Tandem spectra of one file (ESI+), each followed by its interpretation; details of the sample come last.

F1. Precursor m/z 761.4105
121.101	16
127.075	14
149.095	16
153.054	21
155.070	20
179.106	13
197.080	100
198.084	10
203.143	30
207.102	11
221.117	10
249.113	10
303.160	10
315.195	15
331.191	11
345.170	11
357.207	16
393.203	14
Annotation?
Fragments with one fitting formula: 155.070 C8H11O3+, 153.054 C8H9O3+, 127.075 C7H11O2+, 121.101 C9H13+. Formula: undetermined. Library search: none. RT 5.1 min.

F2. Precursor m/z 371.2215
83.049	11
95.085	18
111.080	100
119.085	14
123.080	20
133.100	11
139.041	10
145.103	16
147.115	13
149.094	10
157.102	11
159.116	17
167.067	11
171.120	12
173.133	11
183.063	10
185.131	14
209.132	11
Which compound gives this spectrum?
C23H31O4+; most likely C23H30O4 as [M+H]+. No structure assigned. Confidence 0.73. RT 5.0 min.
Annotated peaks: 209.132: C16H17+ | 173.133: C13H17+ | 159.116: C12H15+ | 157.102: C12H13+ | 133.100: C10H13+ | 119.085: C9H11+ | 111.080: C7H11O+ | 95.085: C7H11+ | 83.049: C5H7O+

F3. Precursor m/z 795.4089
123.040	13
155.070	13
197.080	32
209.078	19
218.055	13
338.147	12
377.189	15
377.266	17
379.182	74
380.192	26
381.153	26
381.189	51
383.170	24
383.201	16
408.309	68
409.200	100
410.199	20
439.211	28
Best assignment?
Tentatively Nordeoxyverrucosidin, COc1cc(=O)oc(C(C)=CC(C)=CC(C)=CC2(C)OC(C)C3(C)OC23)c1C or a related isomer (C23H30O5, [2M+Na]+). Another ion of the same compound would help confirm this. Confidence 0.62. RT 4.9 min.
Annotated peaks: 409.200: C25H29O5+ | 381.189: C20H29O7+ | 381.153: C19H25O8+ | 377.266: C21H38NaO4+ | 377.189: C28H25O+ | 338.147: C19H23NaO4+• | 218.055: C10H11NaO4+• | 209.078: C9H14NaO4+ | 155.070: C8H11O3+

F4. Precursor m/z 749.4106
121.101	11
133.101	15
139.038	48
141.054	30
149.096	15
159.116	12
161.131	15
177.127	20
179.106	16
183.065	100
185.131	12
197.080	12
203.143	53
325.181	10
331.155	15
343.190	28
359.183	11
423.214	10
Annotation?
Fragments with one fitting formula: 139.038 C7H7O3+, 133.101 C10H13+, 121.101 C9H13+. Formula: undetermined. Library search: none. RT 5.1 min.

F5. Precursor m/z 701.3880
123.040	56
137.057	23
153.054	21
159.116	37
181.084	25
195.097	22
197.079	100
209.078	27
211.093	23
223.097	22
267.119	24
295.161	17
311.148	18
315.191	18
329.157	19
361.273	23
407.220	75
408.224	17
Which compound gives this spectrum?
Fragments with one fitting formula: 159.116 C12H15+, 153.054 C8H9O3+. Formula candidates: C38H52F3N4O5+ (score 0.41, explains 100%). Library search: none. RT 5.6 min.

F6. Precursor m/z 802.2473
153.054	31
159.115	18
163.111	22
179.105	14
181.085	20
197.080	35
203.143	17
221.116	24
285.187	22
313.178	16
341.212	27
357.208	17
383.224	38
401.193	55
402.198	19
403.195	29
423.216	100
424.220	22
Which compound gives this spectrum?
Fragments with one fitting formula: 163.111 C11H15O+. Formula: undetermined. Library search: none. RT 5.0 min.

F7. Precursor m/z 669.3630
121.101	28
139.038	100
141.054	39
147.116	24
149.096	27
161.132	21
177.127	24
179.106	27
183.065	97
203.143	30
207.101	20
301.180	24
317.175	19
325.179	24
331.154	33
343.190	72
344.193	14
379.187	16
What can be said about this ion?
Tentative composition C38H53O10+. Confidence 0.53. RT 5.1 min.
Annotated peaks: 325.179: C21H25O3+ | 207.101: C12H15O3+ | 203.143: C14H19O+ | 183.065: C9H11O4+ | 179.106: C11H15O2+ | 177.127: C12H17O+ | 161.132: C12H17+ | 149.096: C10H13O+ | 147.116: C11H15+ | 141.054: C7H9O3+ | 139.038: C7H7O3+ | 121.101: C9H13+

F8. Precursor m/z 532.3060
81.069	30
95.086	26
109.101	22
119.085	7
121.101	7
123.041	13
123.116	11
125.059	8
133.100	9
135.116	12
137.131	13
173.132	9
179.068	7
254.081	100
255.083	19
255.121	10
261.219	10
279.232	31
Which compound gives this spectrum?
Fragments with one fitting formula: 173.132 C13H17+, 135.116 C10H15+, 125.059 C7H9O2+, 121.101 C9H13+, 119.085 C9H11+, 109.101 C8H13+, 95.086 C7H11+, 81.069 C6H9+. Formula: undetermined. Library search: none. RT 5.9 min.

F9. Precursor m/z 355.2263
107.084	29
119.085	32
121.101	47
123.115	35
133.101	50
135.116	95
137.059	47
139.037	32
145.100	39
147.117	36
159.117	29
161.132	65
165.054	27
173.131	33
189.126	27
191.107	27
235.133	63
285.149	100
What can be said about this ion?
Tentative composition C23H31O3+. Confidence 0.55. RT 5.5 min.
Annotated peaks: 235.133: C14H19O3+ | 189.126: C13H17O+ | 173.131: C13H17+ | 165.054: C9H9O3+ | 161.132: C12H17+ | 147.117: C11H15+ | 145.100: C11H13+ | 137.059: C8H9O2+ | 135.116: C10H15+ | 133.101: C10H13+ | 123.115: C9H15+ | 121.101: C9H13+ | 119.085: C9H11+

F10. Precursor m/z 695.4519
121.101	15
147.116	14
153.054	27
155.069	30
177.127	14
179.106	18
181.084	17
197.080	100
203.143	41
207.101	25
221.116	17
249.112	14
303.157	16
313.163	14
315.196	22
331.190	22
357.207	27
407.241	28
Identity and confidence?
Fragments with one fitting formula: 153.054 C8H9O3+, 121.101 C9H13+. Formula: undetermined. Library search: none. RT 6.0 min.

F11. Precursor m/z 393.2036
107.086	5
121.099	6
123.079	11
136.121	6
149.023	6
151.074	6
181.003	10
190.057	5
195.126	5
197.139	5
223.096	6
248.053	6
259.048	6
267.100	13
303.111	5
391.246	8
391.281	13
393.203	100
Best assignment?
Tentative composition C23H30NaO4+. Another ion of the same compound would help confirm this. RT 5.5 min.

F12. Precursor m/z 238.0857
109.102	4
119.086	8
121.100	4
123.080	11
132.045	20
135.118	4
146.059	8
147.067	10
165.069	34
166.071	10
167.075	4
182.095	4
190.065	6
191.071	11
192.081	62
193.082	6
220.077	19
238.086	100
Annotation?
Fragments with one fitting formula: 165.069 C13H9+. Formula: undetermined. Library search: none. RT 5.4 min.

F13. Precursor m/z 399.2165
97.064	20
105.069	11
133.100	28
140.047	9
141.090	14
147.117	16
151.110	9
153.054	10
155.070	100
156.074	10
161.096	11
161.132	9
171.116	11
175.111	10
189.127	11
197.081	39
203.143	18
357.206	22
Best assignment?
Ion formula C24H31O5+; adduct and structure open. Likely class: Fatty Acyls. Confidence 1.00. RT 5.3 min.
Annotated peaks: 203.143: C14H19O+ | 189.127: C13H17O+ | 175.111: C12H15O+ | 171.116: C13H15+ | 161.132: C12H17+ | 161.096: C11H13O+ | 155.070: C8H11O3+ | 153.054: C8H9O3+ | 147.117: C11H15+ | 141.090: C8H13O2+ | 133.100: C10H13+ | 105.069: C8H9+ | 97.064: C6H9O+
Possible structures (probability): Penicyrone B, COc1c(C)c(C(C)(O)C=C(C)C(O)C(C)=CC2(C)OC(C)C3(C)OC23)oc(=O)c1C as [M+H-2H2O]+: 0.22 | Verrucosidin, COc1c(C)c(C2(C)OC2C(C)=CC(C)=CC2(C)OC(C)C3(C)OC23)oc(=O)c1C as [M+H-H2O]+: 0.19 | Verrucosidinol, COc1c(C)c(C(C)(O)C(O)C(C)=CC(C)=CC2(C)OC(C)C3(C)OC23)oc(=O)c1C as [M+H-2H2O]+: 0.16 | something else: 0.43

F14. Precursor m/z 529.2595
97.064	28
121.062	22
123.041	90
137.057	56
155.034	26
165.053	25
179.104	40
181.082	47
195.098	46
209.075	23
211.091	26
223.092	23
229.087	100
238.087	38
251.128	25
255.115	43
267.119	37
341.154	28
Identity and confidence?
Fragments with one fitting formula: 97.064 C6H9O+. Formula: undetermined. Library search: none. RT 5.5 min.

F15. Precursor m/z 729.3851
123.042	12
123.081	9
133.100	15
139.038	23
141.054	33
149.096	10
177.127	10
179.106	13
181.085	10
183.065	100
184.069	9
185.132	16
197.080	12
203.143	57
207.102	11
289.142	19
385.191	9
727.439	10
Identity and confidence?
Fragments with one fitting formula: 149.096 C10H13O+, 141.054 C7H9O3+, 139.038 C7H7O3+, 133.100 C10H13+. Formula: undetermined. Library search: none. RT 5.2 min.

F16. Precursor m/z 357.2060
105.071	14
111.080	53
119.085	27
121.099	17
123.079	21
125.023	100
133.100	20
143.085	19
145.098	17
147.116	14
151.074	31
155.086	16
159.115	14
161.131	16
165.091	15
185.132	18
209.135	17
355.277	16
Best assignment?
Tentative composition C22H29O4+. Confidence 0.80. RT 5.4 min.
Annotated peaks: 185.132: C14H17+ | 165.091: C10H13O2+ | 161.131: C12H17+ | 155.086: C12H11+ | 147.116: C11H15+ | 143.085: C11H11+ | 133.100: C10H13+ | 125.023: C6H5O3+ | 119.085: C9H11+ | 111.080: C7H11O+

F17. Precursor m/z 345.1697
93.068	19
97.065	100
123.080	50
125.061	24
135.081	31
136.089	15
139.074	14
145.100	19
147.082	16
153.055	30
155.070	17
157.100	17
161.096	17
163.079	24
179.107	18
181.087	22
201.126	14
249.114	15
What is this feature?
Fragments with one fitting formula: 155.070 C8H11O3+. Formula: undetermined. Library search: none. RT 4.9 min.

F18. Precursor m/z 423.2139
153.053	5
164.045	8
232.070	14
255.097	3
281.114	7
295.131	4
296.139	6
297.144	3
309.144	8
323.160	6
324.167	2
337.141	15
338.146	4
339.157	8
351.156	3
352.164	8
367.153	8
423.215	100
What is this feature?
Fragments with one fitting formula: 164.045 C7H6N3O2+. Formula candidates: C22H27N6O3+ (score 0.18, explains 73%). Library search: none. RT 5.0 min.

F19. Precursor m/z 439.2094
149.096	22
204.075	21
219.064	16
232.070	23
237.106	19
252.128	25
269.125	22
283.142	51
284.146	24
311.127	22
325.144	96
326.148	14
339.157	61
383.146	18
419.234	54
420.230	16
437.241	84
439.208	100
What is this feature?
Ion formula C24H32NaO6+; adduct and structure open. Another ion of the same compound would help confirm this. RT 4.9 min.

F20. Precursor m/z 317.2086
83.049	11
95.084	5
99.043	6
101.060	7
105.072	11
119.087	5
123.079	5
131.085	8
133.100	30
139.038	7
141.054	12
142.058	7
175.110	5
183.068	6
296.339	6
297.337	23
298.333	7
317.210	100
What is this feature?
Fragments with one fitting formula: 141.054 C7H9O3+, 99.043 C5H7O2+, 83.049 C5H7O+. Formula: undetermined. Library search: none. RT 5.2 min.

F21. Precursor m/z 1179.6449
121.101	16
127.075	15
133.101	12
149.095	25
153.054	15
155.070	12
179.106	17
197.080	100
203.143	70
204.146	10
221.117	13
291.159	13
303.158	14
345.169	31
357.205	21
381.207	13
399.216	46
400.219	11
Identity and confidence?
Fragments with one fitting formula: 155.070 C8H11O3+, 153.054 C8H9O3+, 149.095 C10H13O+, 133.101 C10H13+, 127.075 C7H11O2+, 121.101 C9H13+. Formula: undetermined. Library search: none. RT 5.9 min.

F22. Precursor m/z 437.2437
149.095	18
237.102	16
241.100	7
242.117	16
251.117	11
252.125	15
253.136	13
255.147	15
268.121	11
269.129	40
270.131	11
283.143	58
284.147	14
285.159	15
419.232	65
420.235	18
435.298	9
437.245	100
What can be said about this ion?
Precursor loses H2O to 419.232. Formula: undetermined. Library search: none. RT 5.0 min.

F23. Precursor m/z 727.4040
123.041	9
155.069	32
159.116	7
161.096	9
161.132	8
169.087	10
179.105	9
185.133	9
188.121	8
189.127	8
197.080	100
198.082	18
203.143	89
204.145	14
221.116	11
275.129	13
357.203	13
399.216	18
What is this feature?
Fragments with one fitting formula: 161.132 C12H17+, 155.069 C8H11O3+. Formula: undetermined. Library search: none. RT 5.5 min.

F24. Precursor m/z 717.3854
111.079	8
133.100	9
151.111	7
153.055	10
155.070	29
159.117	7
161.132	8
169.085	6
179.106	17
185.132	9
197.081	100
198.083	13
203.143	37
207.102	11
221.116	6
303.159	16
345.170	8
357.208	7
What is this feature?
Fragments with one fitting formula: 169.085 C9H13O3+, 155.070 C8H11O3+, 151.111 C10H15O+. Formula: undetermined. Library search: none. RT 5.2 min.

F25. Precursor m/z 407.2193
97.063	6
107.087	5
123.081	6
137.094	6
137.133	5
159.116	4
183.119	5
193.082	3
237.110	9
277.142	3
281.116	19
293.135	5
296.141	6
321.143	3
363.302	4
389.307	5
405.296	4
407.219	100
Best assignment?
Fragments with one fitting formula: 159.116 C12H15+. Formula: undetermined. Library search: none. RT 5.7 min.

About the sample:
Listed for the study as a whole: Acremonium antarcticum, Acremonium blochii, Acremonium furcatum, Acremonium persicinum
MS platform: impact HD
Preparation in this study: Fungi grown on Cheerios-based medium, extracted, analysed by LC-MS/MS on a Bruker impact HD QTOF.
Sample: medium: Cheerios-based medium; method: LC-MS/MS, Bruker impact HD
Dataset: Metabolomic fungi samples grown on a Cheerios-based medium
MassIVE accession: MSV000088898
